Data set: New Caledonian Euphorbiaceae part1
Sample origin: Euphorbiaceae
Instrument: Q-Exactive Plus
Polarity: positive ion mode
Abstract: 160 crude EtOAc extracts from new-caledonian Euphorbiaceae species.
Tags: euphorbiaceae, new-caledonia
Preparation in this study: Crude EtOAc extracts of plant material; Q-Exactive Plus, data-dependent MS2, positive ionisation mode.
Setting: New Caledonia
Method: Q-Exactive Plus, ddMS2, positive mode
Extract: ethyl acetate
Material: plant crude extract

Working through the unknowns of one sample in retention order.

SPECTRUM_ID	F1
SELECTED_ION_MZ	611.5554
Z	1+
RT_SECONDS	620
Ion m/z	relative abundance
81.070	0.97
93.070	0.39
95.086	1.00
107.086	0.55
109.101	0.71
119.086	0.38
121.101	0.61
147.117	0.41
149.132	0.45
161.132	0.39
Fragments with one fitting formula: 161.132 C12H17+, 149.132 C11H17+, 147.117 C11H15+, 119.086 C9H11+, 109.101 C8H13+, 107.086 C8H11+, 95.086 C7H11+, 93.070 C7H9+, 81.070 C6H9+.

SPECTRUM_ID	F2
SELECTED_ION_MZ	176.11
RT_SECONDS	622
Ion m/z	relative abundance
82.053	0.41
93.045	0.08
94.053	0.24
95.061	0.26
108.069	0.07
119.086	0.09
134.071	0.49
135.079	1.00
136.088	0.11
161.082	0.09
Unassigned.

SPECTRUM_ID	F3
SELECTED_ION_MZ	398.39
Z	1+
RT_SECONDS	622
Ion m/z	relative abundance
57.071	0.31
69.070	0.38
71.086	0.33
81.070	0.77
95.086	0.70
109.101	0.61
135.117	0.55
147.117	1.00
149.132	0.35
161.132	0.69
Fragments with one fitting formula: 161.132 C12H17+, 149.132 C11H17+, 147.117 C11H15+, 109.101 C8H13+, 95.086 C7H11+, 81.070 C6H9+, 69.070 C5H9+.

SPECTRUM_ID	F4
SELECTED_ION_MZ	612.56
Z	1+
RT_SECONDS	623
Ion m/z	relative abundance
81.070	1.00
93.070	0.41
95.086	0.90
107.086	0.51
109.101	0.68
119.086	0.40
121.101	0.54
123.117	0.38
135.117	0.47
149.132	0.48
Fragments with one fitting formula: 149.132 C11H17+, 123.117 C9H15+, 119.086 C9H11+, 109.101 C8H13+, 107.086 C8H11+, 95.086 C7H11+, 93.070 C7H9+, 81.070 C6H9+.

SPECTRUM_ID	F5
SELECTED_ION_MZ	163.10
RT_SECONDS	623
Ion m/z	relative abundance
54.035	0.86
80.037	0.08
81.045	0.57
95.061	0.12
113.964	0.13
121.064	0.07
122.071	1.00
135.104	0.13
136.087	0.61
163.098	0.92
Fragments with one fitting formula: 95.061 C5H7N2+, 81.045 C4H5N2+.

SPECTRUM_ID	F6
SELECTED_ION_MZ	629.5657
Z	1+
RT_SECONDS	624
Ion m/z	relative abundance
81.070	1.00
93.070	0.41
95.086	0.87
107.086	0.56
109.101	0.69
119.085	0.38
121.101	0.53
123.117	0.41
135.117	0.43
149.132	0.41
Fragments with one fitting formula: 149.132 C11H17+, 123.117 C9H15+, 119.085 C9H11+, 109.101 C8H13+, 107.086 C8H11+, 95.086 C7H11+, 93.070 C7H9+, 81.070 C6H9+.

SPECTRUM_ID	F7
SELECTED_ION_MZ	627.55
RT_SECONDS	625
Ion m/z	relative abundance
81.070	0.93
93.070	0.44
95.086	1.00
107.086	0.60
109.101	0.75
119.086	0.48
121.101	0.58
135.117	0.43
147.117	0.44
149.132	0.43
Fragments with one fitting formula: 149.132 C11H17+, 147.117 C11H15+, 119.086 C9H11+, 109.101 C8H13+, 107.086 C8H11+, 95.086 C7H11+, 93.070 C7H9+, 81.070 C6H9+.

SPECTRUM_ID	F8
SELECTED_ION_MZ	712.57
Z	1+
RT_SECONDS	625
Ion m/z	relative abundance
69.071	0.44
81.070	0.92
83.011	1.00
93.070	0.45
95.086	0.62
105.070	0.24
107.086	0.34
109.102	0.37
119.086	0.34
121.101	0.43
Fragments with one fitting formula: 119.086 C9H11+, 109.102 C8H13+, 107.086 C8H11+, 105.070 C8H9+, 95.086 C7H11+, 93.070 C7H9+, 81.070 C6H9+.

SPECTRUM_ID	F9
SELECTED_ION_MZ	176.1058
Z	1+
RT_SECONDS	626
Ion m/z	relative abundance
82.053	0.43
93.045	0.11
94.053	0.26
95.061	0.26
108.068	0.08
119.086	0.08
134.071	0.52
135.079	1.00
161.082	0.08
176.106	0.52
Fragments with one fitting formula: 134.071 C7H8N3+, 119.086 C9H11+.

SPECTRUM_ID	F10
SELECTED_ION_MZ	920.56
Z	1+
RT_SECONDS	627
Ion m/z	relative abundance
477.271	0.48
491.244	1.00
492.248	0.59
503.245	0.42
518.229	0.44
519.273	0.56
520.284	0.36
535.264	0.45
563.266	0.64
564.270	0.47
Likely formula C55H74N4O8 ([M+H]+, ion C55H75N4O8+). What was isolated is the M+1 isotope of that ion. Estimated probability 0.73.

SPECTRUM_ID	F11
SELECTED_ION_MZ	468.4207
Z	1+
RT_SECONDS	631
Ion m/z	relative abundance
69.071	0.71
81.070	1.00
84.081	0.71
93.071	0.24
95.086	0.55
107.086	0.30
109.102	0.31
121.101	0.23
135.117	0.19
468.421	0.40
Fragments with one fitting formula: 109.102 C8H13+, 107.086 C8H11+, 95.086 C7H11+.

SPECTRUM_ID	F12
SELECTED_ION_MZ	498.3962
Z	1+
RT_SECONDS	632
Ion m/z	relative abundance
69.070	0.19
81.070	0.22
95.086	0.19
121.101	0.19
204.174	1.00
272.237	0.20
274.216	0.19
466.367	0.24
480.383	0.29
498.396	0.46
Fragments with one fitting formula: 95.086 C7H11+, 81.070 C6H9+.

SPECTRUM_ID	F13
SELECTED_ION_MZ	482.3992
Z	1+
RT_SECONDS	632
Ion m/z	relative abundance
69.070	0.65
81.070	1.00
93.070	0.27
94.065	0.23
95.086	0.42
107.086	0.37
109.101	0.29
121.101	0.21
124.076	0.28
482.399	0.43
Fragments with one fitting formula: 124.076 C7H10NO+, 109.101 C8H13+, 107.086 C8H11+, 95.086 C7H11+, 94.065 C6H8N+, 93.070 C7H9+, 81.070 C6H9+.

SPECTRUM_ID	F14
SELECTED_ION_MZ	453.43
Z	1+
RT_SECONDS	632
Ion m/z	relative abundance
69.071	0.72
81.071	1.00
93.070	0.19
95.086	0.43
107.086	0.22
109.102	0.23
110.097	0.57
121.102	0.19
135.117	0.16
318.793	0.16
Fragments with one fitting formula: 110.097 C7H12N+, 109.102 C8H13+, 107.086 C8H11+.

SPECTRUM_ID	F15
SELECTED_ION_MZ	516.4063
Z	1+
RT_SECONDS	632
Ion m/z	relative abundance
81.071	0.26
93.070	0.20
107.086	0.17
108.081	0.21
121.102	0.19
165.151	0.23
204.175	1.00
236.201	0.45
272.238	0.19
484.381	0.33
Fragments with one fitting formula: 108.081 C7H10N+, 107.086 C8H11+, 93.070 C7H9+.

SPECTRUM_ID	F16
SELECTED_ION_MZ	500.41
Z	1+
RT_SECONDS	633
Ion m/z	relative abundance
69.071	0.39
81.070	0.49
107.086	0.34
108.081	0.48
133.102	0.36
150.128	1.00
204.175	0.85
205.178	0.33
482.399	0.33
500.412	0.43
Fragments with one fitting formula: 150.128 C10H16N+, 108.081 C7H10N+.

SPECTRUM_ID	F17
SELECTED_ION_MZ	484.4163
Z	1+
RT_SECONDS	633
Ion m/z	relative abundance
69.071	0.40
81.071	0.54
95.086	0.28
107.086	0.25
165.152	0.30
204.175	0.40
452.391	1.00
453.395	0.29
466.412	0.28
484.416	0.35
Not annotated.

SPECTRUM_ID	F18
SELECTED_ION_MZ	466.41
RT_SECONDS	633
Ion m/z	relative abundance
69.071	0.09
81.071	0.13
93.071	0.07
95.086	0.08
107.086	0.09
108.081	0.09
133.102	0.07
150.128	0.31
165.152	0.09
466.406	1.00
Fragments with one fitting formula: 150.128 C10H16N+.

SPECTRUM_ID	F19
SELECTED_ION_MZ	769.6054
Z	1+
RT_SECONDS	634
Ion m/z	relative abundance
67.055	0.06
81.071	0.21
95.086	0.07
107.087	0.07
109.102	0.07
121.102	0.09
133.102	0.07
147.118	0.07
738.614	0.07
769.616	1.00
Fragments with one fitting formula: 109.102 C8H13+.

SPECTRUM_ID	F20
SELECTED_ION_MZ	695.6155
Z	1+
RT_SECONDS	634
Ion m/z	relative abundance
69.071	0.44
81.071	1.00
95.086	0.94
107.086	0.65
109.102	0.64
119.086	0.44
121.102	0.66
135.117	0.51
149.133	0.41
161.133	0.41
Fragments with one fitting formula: 161.133 C12H17+, 149.133 C11H17+.

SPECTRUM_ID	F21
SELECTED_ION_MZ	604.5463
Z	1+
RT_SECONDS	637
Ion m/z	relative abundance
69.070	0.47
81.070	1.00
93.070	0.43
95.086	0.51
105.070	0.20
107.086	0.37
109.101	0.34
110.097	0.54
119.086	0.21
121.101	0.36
Fragments with one fitting formula: 119.086 C9H11+, 110.097 C7H12N+, 109.101 C8H13+, 107.086 C8H11+, 105.070 C8H9+, 95.086 C7H11+, 93.070 C7H9+, 81.070 C6H9+.

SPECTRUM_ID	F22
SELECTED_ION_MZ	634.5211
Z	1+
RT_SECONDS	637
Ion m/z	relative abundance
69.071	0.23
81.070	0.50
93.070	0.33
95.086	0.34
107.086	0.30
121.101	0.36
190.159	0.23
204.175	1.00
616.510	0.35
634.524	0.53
Fragments with one fitting formula: 107.086 C8H11+, 95.086 C7H11+, 93.070 C7H9+.

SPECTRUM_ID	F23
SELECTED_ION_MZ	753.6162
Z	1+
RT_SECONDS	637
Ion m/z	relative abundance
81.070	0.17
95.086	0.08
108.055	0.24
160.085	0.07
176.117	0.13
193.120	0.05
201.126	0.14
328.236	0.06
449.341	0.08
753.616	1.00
Fragments with one fitting formula: 95.086 C7H11+, 81.070 C6H9+.

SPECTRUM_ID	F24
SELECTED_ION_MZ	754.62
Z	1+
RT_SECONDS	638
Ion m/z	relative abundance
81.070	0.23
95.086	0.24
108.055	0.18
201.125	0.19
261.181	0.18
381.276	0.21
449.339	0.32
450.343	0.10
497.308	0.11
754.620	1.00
Fragments with one fitting formula: 95.086 C7H11+, 81.070 C6H9+.

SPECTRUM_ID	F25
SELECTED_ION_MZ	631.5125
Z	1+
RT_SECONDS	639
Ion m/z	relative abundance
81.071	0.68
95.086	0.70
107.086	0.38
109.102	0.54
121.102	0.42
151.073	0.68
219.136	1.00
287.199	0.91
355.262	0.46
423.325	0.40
No confident match or formula.

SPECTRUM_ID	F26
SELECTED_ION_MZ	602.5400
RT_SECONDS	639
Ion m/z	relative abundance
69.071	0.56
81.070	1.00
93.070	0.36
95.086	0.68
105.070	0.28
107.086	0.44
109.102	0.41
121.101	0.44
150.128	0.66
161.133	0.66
Fragments with one fitting formula: 161.133 C12H17+, 150.128 C10H16N+, 109.102 C8H13+, 107.086 C8H11+, 105.070 C8H9+, 95.086 C7H11+, 93.070 C7H9+.

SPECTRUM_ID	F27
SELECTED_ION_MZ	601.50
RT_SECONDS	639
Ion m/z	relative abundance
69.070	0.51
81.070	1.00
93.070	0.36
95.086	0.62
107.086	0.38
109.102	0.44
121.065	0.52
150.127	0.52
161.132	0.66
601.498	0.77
Fragments with one fitting formula: 161.132 C12H17+, 150.127 C10H16N+, 121.065 C8H9O+, 107.086 C8H11+, 95.086 C7H11+, 93.070 C7H9+.

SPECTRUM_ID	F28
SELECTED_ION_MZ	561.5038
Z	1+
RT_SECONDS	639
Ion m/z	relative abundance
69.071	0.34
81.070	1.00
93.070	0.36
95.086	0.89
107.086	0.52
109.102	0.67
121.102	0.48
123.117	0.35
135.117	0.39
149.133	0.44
Fragments with one fitting formula: 149.133 C11H17+, 123.117 C9H15+, 109.102 C8H13+, 107.086 C8H11+, 93.070 C7H9+.

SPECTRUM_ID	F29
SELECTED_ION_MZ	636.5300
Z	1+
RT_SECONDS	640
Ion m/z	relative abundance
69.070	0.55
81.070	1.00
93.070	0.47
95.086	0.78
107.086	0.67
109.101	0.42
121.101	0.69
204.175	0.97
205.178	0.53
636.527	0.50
Fragments with one fitting formula: 109.101 C8H13+, 107.086 C8H11+, 95.086 C7H11+, 93.070 C7H9+.

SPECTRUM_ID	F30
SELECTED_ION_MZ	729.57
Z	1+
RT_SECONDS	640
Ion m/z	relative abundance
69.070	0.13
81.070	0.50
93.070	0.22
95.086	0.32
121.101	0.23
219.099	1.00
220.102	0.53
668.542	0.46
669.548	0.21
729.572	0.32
Tentative composition C42H80O7P+. What was isolated is the M+2 isotope of that ion. Estimated probability 0.60.

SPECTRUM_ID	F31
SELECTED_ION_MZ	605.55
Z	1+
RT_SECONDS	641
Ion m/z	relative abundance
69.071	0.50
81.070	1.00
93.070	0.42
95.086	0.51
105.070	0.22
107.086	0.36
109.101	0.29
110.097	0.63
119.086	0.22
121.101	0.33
Fragments with one fitting formula: 119.086 C9H11+, 110.097 C7H12N+, 109.101 C8H13+, 107.086 C8H11+, 105.070 C8H9+, 95.086 C7H11+, 93.070 C7H9+.

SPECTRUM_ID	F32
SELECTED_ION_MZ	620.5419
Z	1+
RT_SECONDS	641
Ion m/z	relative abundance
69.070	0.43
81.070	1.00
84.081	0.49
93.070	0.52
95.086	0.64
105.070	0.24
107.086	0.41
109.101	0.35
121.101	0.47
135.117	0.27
Fragments with one fitting formula: 109.101 C8H13+, 107.086 C8H11+, 105.070 C8H9+, 95.086 C7H11+, 93.070 C7H9+, 84.081 C5H10N+.

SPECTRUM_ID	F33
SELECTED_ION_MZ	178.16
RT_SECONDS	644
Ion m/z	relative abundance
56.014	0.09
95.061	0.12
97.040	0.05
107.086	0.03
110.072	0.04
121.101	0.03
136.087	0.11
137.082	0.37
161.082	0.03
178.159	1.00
Fragments with one fitting formula: 107.086 C8H11+.

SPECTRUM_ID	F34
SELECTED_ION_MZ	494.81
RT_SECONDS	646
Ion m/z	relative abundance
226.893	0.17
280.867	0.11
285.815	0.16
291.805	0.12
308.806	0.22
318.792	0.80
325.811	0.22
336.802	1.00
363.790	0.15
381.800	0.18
Likely inorganic or metal-containing ion. Estimated probability 0.80.
